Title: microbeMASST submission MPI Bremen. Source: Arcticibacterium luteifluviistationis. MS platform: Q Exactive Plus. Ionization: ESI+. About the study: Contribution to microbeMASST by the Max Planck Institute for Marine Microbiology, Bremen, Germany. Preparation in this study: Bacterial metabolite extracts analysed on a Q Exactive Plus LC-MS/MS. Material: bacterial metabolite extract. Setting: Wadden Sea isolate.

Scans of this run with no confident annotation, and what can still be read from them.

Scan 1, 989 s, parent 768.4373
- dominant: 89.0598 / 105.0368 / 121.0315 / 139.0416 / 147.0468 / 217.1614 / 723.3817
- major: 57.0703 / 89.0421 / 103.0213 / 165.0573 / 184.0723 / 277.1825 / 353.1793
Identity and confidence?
Neutral losses: C2H7N to 723.3817. By mass alone: 89.0598 C4H9O2+, 57.0703 C4H9+.

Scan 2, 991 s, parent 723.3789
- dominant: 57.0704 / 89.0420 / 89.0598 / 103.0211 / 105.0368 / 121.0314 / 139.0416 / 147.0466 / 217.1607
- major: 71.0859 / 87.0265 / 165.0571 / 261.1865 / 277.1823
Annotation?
By mass alone: 89.0598 C4H9O2+, 71.0859 C5H11+.

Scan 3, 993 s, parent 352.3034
- dominant: 59.0497 [C3H7O+]
- minor: 61.0321 / 67.8896 / 67.8928 / 74.0968 / 115.1114 [C7H15O+] / 117.0906 [C6H13O2+] / 173.1541 [C10H21O2+ (C8H21NO3 lost)]
- trace: 50.9711 / 212.8236 / 255.1989 / 293.7685
Identity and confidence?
Likely formula C18H38O5 ([M+NH4]+, ion C18H42NO5+).

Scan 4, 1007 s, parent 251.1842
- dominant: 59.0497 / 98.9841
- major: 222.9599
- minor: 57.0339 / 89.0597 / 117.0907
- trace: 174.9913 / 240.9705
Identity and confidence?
Ion formula C12H27O5+; adduct and structure open. Some main peaks are unassigned, so the spectrum may be mixed.

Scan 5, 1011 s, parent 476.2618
- dominant: 133.0643 [C9H9O+]
- major: 297.1318 [C15H21O6+ (C11H17NO lost)]
- minor: 74.0968 / 89.0597 / 133.0851 / 279.1216 [C15H19O5+ (C11H19NO2 lost)]
- trace: 81.0337 / 129.0541 / 151.0751
Best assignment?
Tentative composition C26H38NO7+.

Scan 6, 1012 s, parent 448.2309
- dominant: 133.0642 [C9H9O+]
- minor: 66.8808 / 279.1226 [C15H19O5+ (C9H15NO2 lost)] / 297.1321 [C15H21O6+ (C9H13NO lost)]
- trace: 69.0336 / 81.0339 / 111.0438 / 129.0537 / 151.0748 [C9H11O2+] / 213.9122
What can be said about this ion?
Likely formula C24H30O7 ([M+NH4]+, ion C24H34NO7+).

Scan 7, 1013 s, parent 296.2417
- dominant: 59.0496 [C3H7O+]
- major: 117.0907 [C6H13O2+ (C8H21NO3 lost)] / 133.0639
- minor: 67.8937 / 89.0599 [C4H9O2+] / 149.0229 / 175.1326 / 251.1846 [C12H27O5+ (C2H7N lost)]
- trace: 57.0339 [C3H5O+] / 150.0255 / 185.9022 / 267.0260
What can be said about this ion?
Tentative composition C14H34NO5+.
Ranked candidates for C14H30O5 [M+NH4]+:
- 0.27 CCOCC(C)OCC(C)OCC(C)OCC(C)O
- 0.08 2-[2-[2-(2-ethoxypropoxy)propoxy]propoxy]propan-1-ol, CCOC(C)COC(C)COC(C)COC(C)CO
- 0.03 CCOCCCOCCCOCCCOCCCO (in silico)
- 0.62 not listed

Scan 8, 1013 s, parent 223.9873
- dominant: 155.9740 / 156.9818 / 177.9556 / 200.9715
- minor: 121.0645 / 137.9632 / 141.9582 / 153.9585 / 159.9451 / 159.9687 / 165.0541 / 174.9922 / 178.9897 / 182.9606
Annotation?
Reads as inorganic or metal-containing ion.

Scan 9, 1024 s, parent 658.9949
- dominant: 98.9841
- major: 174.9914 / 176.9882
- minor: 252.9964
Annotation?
Formula candidates: C27H17O16P2+ 0.20.

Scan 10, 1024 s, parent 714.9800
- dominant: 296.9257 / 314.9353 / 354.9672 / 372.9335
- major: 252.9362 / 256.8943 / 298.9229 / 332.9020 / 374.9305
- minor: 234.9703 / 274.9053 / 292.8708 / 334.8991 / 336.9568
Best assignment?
No annotation.

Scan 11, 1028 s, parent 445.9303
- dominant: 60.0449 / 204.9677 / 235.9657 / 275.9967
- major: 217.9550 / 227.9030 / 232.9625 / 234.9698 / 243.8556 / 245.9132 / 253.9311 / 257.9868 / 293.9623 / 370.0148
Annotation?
Reads as inorganic or metal-containing ion.

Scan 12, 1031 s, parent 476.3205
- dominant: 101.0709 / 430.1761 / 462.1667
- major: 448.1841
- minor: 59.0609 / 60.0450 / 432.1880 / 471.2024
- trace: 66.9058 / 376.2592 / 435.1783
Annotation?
By mass alone: 101.0709 C4H9N2O+, 59.0609 C2H7N2+.

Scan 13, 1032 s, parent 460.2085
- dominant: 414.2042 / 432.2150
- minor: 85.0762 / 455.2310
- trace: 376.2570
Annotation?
Formula candidates: C20H34N3O7S+ 0.75. The first would be C20H33N3O7S as [M+H]+. If C20H34N3O7S+: main product ions: 432.2150 C19H34N3O6S+, 414.2042 C19H32N3O5S+, 85.0762 C4H9N2+. Neutral losses: CO to 432.2150, CH2O2 to 414.2042.

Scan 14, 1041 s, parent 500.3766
- dominant: 89.0598 [C4H9O2+]
- major: 101.0960 [C6H13O+ from *CCOCCCC] / 133.0854 [C6H13O3+] / 145.1213 [C8H17O2+ from *CCOCCOCCCC]
- minor: 55.0548 [C4H7+] / 57.0703 [C4H9+ from *CCCC] / 67.8949 / 83.0857 [C6H11+] / 117.0907 [C6H13O2+ from *OCCOCCCC] / 177.1117 [C8H17O4+]
- trace: 73.0649 [C4H9O+ from *OCCCC] / 74.0967 / 189.1467 / 462.9990
Which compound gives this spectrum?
[M+NH4]+ of C24H50O9, probably CCCCOCCOCCOCCOCCOCCOCCOCCOCCOCCCC.
Ranked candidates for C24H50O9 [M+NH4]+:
- 0.72 CCCCOCCOCCOCCOCCOCCOCCOCCOCCOCCCC
- 0.28 not listed

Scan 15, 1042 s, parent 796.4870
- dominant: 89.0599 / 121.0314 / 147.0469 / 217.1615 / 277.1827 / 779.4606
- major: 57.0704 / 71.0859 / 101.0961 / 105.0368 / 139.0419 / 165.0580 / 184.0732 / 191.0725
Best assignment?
By mass alone: 101.0961 C6H13O+, 89.0599 C4H9O2+, 71.0859 C5H11+, 57.0704 C4H9+.

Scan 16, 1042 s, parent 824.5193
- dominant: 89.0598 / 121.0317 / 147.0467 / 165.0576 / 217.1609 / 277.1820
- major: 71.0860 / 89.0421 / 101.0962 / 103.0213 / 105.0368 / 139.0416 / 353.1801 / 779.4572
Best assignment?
By mass alone: 101.0962 C6H13O+, 89.0598 C4H9O2+, 71.0860 C5H11+.

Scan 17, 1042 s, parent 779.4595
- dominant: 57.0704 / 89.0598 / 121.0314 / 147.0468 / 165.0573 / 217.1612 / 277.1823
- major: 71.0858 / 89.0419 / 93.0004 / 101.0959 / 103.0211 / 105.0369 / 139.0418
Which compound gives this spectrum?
By mass alone: 101.0959 C6H13O+, 89.0598 C4H9O2+, 71.0858 C5H11+, 57.0704 C4H9+.

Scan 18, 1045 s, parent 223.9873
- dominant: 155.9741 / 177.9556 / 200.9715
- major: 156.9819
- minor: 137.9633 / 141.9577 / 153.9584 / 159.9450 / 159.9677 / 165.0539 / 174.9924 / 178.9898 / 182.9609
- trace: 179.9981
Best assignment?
Reads as inorganic or metal-containing ion.

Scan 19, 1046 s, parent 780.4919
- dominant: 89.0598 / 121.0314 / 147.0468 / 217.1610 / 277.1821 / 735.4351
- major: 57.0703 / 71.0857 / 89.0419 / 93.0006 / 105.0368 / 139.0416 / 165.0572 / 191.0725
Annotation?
Neutral losses: C2H7N to 735.4351. By mass alone: 89.0598 C4H9O2+, 71.0857 C5H11+, 57.0703 C4H9+.

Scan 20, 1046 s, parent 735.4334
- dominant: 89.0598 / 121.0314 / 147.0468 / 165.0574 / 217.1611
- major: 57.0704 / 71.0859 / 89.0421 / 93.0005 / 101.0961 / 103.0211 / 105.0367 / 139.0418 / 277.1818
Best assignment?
By mass alone: 101.0961 C6H13O+, 89.0598 C4H9O2+, 71.0859 C5H11+, 57.0704 C4H9+.

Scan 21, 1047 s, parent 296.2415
- dominant: 59.0497 [C3H7O+]
- major: 117.0910 [C6H13O2+ (C8H21NO3 lost)]
- minor: 67.0168 [C4H3O+] / 251.1845 [C12H27O5+ (C2H7N lost)]
- trace: 89.0595 / 183.9671 / 205.8041
Annotation?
Likely formula C14H30O5 ([M+NH4]+, ion C14H34NO5+).
Ranked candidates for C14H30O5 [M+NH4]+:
- 0.27 CCOCC(C)OCC(C)OCC(C)OCC(C)O
- 0.08 2-[2-[2-(2-ethoxypropoxy)propoxy]propoxy]propan-1-ol, CCOC(C)COC(C)COC(C)COC(C)CO
- 0.03 CCOCCCOCCCOCCCOCCCO (in silico)
- 0.62 not listed

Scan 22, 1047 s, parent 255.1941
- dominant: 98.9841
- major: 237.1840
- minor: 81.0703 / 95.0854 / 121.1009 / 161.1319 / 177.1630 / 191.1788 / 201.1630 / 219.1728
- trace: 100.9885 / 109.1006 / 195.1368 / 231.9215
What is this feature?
Likely formula C15H26O3 ([M+H]+, ion C15H27O3+).

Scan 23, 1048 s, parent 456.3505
- dominant: 89.0598 [C4H9O2+]
- major: 101.0960 [C6H13O+] / 145.1218 [C8H17O2+]
- minor: 55.0547 [C4H7+] / 57.0704 [C4H9+] / 73.0649 [C4H9O+] / 83.0856 [C6H11+] / 117.0907 [C6H13O2+] / 133.0854 [C6H13O3+] / 189.1479 [C10H21O3+]
- trace: 67.8988 / 74.0969 / 118.0536 / 300.0029
Best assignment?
Tentatively CCCCOCCOCCOCCOCCOCCOCCOCCOCCCC (C22H46O8, [M+NH4]+). Class: Organooxygen compounds.
Ranked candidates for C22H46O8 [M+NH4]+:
- 0.64 CCCCOCCOCCOCCOCCOCCOCCOCCOCCCC
- 0.36 not listed

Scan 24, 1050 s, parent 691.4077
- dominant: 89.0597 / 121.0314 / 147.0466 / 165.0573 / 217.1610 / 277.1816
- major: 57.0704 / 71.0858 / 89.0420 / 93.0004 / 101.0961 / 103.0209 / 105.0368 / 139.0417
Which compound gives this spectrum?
By mass alone: 101.0961 C6H13O+, 89.0597 C4H9O2+, 71.0858 C5H11+, 57.0704 C4H9+.

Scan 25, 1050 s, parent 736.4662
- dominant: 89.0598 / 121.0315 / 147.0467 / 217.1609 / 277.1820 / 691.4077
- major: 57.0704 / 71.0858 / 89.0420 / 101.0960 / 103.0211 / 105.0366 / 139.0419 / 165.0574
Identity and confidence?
By mass alone: 101.0960 C6H13O+, 89.0598 C4H9O2+, 71.0858 C5H11+, 57.0704 C4H9+.

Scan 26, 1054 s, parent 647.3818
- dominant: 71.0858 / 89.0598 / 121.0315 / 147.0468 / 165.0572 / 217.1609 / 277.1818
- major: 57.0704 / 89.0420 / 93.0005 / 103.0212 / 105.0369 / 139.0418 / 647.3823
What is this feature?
By mass alone: 89.0598 C4H9O2+, 71.0858 C5H11+, 57.0704 C4H9+.

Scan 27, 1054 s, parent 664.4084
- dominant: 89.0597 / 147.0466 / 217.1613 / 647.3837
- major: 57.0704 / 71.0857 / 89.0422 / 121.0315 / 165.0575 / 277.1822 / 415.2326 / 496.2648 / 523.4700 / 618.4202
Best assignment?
Neutral losses: NH3 to 647.3837. By mass alone: 89.0597 C4H9O2+, 71.0857 C5H11+, 57.0704 C4H9+.

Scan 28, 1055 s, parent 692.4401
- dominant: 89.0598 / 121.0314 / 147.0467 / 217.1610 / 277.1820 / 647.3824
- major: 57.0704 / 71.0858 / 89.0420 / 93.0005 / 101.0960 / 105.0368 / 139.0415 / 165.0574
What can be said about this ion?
By mass alone: 101.0960 C6H13O+, 89.0598 C4H9O2+, 71.0858 C5H11+, 57.0704 C4H9+.

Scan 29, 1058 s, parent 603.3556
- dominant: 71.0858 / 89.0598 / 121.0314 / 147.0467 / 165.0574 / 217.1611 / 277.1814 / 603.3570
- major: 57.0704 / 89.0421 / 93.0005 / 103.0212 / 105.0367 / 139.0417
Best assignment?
By mass alone: 89.0598 C4H9O2+, 71.0858 C5H11+, 57.0704 C4H9+.
